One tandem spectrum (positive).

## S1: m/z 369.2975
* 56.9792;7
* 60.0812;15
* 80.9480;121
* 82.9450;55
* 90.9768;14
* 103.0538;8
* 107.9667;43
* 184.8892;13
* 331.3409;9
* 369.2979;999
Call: Composition C20H42NaO4+; not identified further. Another ion of the same compound would help confirm this. tR 328 s.

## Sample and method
Organism or sample type: Leptospira
Acquired on: Q Exactive
Preparation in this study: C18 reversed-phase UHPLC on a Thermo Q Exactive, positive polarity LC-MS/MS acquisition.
Method: C18 RP-UHPLC Q Exactive positive mode
